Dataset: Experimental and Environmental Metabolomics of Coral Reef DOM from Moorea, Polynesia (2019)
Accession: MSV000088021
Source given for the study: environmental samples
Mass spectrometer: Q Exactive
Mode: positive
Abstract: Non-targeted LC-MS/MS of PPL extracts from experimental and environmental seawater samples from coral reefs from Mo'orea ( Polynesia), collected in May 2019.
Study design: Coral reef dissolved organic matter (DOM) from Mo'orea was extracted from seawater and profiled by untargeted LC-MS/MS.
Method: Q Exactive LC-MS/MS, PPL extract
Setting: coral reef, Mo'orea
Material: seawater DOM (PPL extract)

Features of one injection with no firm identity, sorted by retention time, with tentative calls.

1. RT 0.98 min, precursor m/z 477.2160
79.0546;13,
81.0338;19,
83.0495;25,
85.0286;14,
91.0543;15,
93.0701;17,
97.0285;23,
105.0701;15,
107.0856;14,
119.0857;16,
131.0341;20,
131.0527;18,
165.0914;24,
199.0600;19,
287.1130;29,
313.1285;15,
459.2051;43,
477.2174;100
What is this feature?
Candidate ion formulas, none certain: C22H37O9S+, score 0.48. Neutral losses: H2O to 459.2051. By mass alone: 165.0914 C10H13O2+, 131.0341 C5H7O4+, 119.0857 C9H11+, 107.0856 C8H11+, 105.0701 C8H9+, 97.0285 C5H5O2+, 93.0701 C7H9+, 91.0543 C7H7+, 85.0286 C4H5O2+, 83.0495 C5H7O+, 81.0338 C5H5O+, 79.0546 C6H7+.

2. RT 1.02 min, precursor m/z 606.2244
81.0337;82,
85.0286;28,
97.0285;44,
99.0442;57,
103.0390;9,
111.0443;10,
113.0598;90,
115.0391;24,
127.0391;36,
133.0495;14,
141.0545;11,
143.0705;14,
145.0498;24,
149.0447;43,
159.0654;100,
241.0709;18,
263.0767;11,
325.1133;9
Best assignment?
C22H40NO18+; most likely C22H36O18 as [M+NH4]+. No structure assigned.
Peak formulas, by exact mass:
- 325.1133 C12H21O10+
- 263.0767 C10H15O8+
- 241.0709 C11H13O6+
- 159.0654 C7H11O4+
- 149.0447 C5H9O5+
- 145.0498 C6H9O4+
- 143.0705 C7H11O3+
- 141.0545 C7H9O3+
- 133.0495 C5H9O4+
- 127.0391 C6H7O3+
- 115.0391 C5H7O3+
- 113.0598 C6H9O2+
- 111.0443 C6H7O2+
- 103.0390 C4H7O3+
- 99.0442 C5H7O2+
- 97.0285 C5H5O2+
- 85.0286 C4H5O2+
- 81.0337 C5H5O+

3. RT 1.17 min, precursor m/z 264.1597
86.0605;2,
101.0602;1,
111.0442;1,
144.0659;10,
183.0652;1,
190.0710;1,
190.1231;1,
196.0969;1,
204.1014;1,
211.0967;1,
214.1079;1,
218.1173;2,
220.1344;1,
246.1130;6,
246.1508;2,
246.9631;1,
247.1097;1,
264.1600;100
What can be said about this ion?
Best ion formula, uncertain: C15H22NO3+.
Peak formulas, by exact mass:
- 264.1600 precursor
- 220.1344 C13H18NO2+ (loss of C2H4O)
- 218.1173 C13H16NO2+ (loss of C2H6O)
- 204.1014 C12H14NO2+ (loss of C3H8O)
- 196.0969 C10H14NO3+ (loss of C5H8)
- 190.1231 C12H16NO+ (loss of C3H6O2)
- 144.0659 C6H10NO3+
- 111.0442 C6H7O2+
- 101.0602 C5H9O2+
- 86.0605 C4H8NO+

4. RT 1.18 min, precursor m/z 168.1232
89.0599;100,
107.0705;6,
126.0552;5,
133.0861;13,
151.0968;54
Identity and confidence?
Likely Triethylene glycol, OCCOCCOCCO (C6H14O4, [M+NH4]+).
Chance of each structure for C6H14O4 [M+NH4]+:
- Triethylene glycol, OCCOCCOCCO (0.81)
- not listed (0.19)
Peak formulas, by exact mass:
- 151.0968 C6H15O4+ (loss of NH3)
- 133.0861 C6H13O3+ (loss of H2O + NH3)
- 107.0705 C4H11O3+ (piece *OCCOCCO)
- 89.0599 C4H9O2+ (piece *CCOCCO)

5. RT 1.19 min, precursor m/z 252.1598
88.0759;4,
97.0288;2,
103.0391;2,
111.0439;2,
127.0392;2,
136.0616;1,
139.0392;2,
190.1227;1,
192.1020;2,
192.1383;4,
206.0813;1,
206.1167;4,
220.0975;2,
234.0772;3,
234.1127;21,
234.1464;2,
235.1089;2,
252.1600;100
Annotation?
Best ion formula, uncertain: C14H22NO3+.

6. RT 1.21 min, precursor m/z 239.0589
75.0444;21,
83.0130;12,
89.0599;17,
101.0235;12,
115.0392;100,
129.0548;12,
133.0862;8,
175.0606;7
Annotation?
Best ion formula, uncertain: C8H15O6S+.
Peak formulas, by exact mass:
- 175.0606 C7H11O5+ (loss of CH4OS)
- 133.0862 C6H13O3+
- 129.0548 C6H9O3+
- 115.0392 C5H7O3+
- 101.0235 C4H5O3+
- 89.0599 C4H9O2+
- 83.0130 C4H3O2+
- 75.0444 C3H7O2+

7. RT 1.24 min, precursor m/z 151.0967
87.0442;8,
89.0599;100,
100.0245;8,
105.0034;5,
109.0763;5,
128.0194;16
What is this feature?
Likely Triethylene glycol, OCCOCCOCCO (C6H14O4, [M+H]+). Class: Organooxygen compounds.
Chance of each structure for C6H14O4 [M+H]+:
- Triethylene glycol, OCCOCCOCCO (0.80)
- not listed (0.20)
Peak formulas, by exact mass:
- 89.0599 C4H9O2+ (piece *CCOCCO)
- 87.0442 C4H7O2+ (loss of C2H8O2)

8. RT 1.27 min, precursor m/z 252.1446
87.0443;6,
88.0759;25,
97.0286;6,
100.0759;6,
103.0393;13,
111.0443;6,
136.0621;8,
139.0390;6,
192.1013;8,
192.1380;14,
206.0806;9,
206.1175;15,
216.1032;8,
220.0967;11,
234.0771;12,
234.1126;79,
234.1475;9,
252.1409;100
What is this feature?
Best ion formula, uncertain: C10H22NO6+. Another ion of the same compound would help confirm this.

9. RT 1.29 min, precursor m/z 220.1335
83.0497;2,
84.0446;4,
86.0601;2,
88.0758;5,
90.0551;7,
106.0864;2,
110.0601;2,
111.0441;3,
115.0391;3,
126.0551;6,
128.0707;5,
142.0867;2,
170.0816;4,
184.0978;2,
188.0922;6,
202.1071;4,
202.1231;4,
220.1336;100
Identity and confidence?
C13H18NO2+; most likely C13H17NO2 as [M+H]+. No structure assigned.
Peak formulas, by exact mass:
- 220.1336 precursor
- 202.1231 C13H16NO+ (loss of H2O)
- 142.0867 C7H12NO2+ (loss of C6H6)
- 128.0707 C6H10NO2+ (loss of C7H8)
- 126.0551 C6H8NO2+ (loss of C7H10)
- 111.0441 C6H7O2+
- 110.0601 C6H8NO+
- 106.0864 C4H12NO2+
- 90.0551 C3H8NO2+
- 88.0758 C4H10NO+
- 86.0601 C4H8NO+
- 84.0446 C4H6NO+
- 83.0497 C5H7O+

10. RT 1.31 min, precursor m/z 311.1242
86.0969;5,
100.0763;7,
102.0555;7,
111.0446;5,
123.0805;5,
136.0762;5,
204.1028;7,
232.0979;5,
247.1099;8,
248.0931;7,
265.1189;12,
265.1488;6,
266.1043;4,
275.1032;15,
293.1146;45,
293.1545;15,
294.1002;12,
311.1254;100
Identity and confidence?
Ion formula C14H19N2O6+; adduct and structure open.

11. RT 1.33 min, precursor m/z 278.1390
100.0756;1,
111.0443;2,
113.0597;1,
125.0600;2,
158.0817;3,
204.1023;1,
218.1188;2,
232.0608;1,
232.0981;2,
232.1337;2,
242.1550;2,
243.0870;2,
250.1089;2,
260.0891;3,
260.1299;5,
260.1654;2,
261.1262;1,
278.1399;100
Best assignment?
Ion formula C15H20NO4+; adduct and structure open.
Peak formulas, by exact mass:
- 278.1399 precursor
- 232.1337 C14H18NO2+ (loss of CH2O2)
- 232.0981 C13H14NO3+ (loss of C2H6O)
- 218.1188 C13H16NO2+ (loss of C2H4O2)
- 204.1023 C12H14NO2+ (loss of C3H6O2)
- 158.0817 C7H12NO3+
- 125.0600 C7H9O2+
- 113.0597 C6H9O2+
- 111.0443 C6H7O2+
- 100.0756 C5H10NO+

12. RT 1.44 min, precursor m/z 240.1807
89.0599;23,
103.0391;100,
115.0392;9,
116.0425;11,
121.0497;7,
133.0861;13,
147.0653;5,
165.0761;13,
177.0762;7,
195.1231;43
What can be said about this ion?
C10H26NO5+; most likely C10H22O5 as [M+NH4]+. No structure assigned.
Peak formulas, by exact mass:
- 195.1231 C8H19O5+ (loss of C2H7N)
- 121.0497 C4H9O4+
- 115.0392 C5H7O3+
- 103.0391 C4H7O3+
- 89.0599 C4H9O2+

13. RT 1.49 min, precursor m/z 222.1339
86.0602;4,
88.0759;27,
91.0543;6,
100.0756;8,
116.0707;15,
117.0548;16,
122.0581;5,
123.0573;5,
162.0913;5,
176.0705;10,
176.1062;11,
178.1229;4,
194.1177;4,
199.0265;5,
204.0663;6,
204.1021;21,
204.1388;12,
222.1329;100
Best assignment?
Best ion formula, uncertain: C9H20NO5+.

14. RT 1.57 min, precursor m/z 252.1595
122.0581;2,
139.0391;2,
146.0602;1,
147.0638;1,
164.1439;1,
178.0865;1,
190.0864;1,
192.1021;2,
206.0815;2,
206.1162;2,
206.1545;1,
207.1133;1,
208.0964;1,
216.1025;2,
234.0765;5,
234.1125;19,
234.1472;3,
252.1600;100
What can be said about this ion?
Best ion formula, uncertain: C14H22NO3+.

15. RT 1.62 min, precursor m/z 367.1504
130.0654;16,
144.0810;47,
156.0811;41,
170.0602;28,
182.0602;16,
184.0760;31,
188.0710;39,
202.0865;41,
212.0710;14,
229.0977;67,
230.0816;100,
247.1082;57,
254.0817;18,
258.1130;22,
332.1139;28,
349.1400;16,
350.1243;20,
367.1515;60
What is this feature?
Candidate ion formulas, none certain: C17H23N2O7+, score 0.93. The first would be C17H22N2O7 as [M+H]+. If C17H23N2O7+: peaks explained: 350.1243 C17H20NO7+, 349.1400 C17H21N2O6+, 332.1139 C17H18NO6+, 258.1130 C15H16NO3+, 254.0817 C15H12NO3+, 247.1082 C13H15N2O3+, 230.0816 C13H12NO3+, 229.0977 C13H13N2O2+, 202.0865 C12H12NO2+, 188.0710 C11H10NO2+, 184.0760 C12H10NO+, 182.0602 C12H8NO+, 170.0602 C11H8NO+, 156.0811 C11H10N+, 144.0810 C10H10N+, 130.0654 C9H8N+. Neutral losses: NH3 to 350.1243, H2O to 349.1400, H2O + NH3 to 332.1139.

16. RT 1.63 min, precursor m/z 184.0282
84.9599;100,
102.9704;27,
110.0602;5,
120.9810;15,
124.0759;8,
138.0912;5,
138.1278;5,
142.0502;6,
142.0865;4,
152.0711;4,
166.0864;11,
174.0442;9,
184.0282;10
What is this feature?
Likely inorganic or metal-containing ion. This scan alone may not settle the call.

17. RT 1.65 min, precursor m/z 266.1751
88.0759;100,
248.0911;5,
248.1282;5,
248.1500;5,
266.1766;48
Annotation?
Best ion formula, uncertain: C15H24NO3+.
Peak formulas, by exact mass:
- 266.1766 precursor
- 88.0759 C4H10NO+

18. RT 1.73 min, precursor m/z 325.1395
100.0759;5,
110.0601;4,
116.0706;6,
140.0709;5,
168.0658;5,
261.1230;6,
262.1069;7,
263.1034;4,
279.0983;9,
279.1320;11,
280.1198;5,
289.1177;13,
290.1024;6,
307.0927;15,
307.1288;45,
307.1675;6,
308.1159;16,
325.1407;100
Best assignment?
C15H21N2O6+; most likely C15H20N2O6 as [M+H]+. No structure assigned.
Peak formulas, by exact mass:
- 325.1407 precursor
- 307.1288 C15H19N2O5+ (loss of H2O)
- 290.1024 C15H16NO5+ (loss of H2O + NH3)
- 289.1177 C15H17N2O4+ (loss of 2 H2O)
- 279.0983 C13H15N2O5+ (loss of C2H6O)
- 263.1034 C13H15N2O4+ (loss of C2H6O2)
- 262.1069 C14H16NO4+ (loss of CH5NO2)
- 261.1230 C14H17N2O3+ (loss of CH2O2 + H2O)
- 168.0658 C8H10NO3+
- 140.0709 C7H10NO2+
- 116.0706 C5H10NO2+
- 110.0601 C6H8NO+
- 100.0759 C5H10NO+

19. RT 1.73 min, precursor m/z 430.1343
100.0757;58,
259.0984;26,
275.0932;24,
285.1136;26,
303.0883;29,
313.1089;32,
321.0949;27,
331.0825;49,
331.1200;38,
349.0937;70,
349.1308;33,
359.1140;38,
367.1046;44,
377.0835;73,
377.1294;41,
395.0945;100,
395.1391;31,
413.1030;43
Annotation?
Ion formula C18H24NO11+; adduct and structure open. This scan alone may not settle the call.

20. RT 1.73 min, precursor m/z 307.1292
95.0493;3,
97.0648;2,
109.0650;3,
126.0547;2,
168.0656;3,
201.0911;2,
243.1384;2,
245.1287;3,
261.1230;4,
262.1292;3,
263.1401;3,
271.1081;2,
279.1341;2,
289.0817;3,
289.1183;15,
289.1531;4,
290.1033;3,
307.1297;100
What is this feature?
Ion formula C15H19N2O5+; adduct and structure open. This scan alone may not settle the call.
Peak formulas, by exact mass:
- 307.1297 precursor
- 290.1033 C15H16NO5+ (loss of NH3)
- 289.1183 C15H17N2O4+ (loss of H2O)
- 279.1341 C14H19N2O4+ (loss of CO)
- 271.1081 C15H15N2O3+ (loss of 2 H2O)
- 263.1401 C14H19N2O3+ (loss of CO2)
- 261.1230 C14H17N2O3+ (loss of CH2O2)
- 245.1287 C14H17N2O2+ (loss of CH2O3)
- 201.0911 C13H13O2+
- 168.0656 C8H10NO3+
- 126.0547 C6H8NO2+
- 109.0650 C7H9O+
- 97.0648 C6H9O+
- 95.0493 C6H7O+

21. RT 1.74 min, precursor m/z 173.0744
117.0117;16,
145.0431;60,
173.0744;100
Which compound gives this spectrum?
C7H13N2OS+; most likely C7H12N2OS as [M+H]+. No structure assigned.
Peak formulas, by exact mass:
- 173.0744 precursor
- 145.0431 C5H9N2OS+ (loss of C2H4)
- 117.0117 C3H5N2OS+ (loss of C4H8)

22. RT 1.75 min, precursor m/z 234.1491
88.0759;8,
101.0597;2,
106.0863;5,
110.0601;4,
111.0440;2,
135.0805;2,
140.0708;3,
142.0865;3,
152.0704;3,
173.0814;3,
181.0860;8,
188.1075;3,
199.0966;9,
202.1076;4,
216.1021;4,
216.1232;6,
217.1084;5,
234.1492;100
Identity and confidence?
Best ion formula, uncertain: C14H20NO2+. This scan alone may not settle the call.
Peak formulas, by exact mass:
- 234.1492 precursor
- 188.1075 C12H14NO+ (loss of C2H6O)
- 152.0704 C8H10NO2+ (loss of C6H10)
- 142.0865 C7H12NO2+ (loss of C7H8)
- 140.0708 C7H10NO2+ (loss of C7H10)
- 135.0805 C9H11O+ (loss of C5H9NO)
- 111.0440 C6H7O2+
- 110.0601 C6H8NO+
- 106.0863 C4H12NO2+
- 101.0597 C5H9O2+
- 88.0759 C4H10NO+

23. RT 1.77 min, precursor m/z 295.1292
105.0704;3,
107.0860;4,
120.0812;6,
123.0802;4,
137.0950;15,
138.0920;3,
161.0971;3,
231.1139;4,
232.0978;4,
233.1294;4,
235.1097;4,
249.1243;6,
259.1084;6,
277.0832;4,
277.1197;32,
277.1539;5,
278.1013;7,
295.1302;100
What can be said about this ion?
Ion formula C14H19N2O5+; adduct and structure open.

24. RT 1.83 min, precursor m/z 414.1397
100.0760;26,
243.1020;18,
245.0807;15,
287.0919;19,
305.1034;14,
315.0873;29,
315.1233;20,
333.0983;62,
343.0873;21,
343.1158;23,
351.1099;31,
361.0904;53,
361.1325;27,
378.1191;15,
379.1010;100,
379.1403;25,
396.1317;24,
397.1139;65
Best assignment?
Ion formula C18H24NO10+; adduct and structure open.
Peak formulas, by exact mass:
- 397.1139 C18H21O10+ (loss of NH3)
- 378.1191 C18H20NO8+ (loss of 2 H2O)
- 333.0983 C17H17O7+ (loss of CH7NO3)
- 315.0873 C17H15O6+ (loss of CH9NO4)
- 305.1034 C16H17O6+
- 287.0919 C16H15O5+
- 245.0807 C14H13O4+
- 243.1020 C15H15O3+

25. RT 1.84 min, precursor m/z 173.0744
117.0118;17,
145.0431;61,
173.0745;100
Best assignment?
C7H13N2OS+; most likely C7H12N2OS as [M+H]+. No structure assigned.
Peak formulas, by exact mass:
- 173.0745 precursor
- 145.0431 C5H9N2OS+ (loss of C2H4)
- 117.0118 C3H5N2OS+ (loss of C4H8)
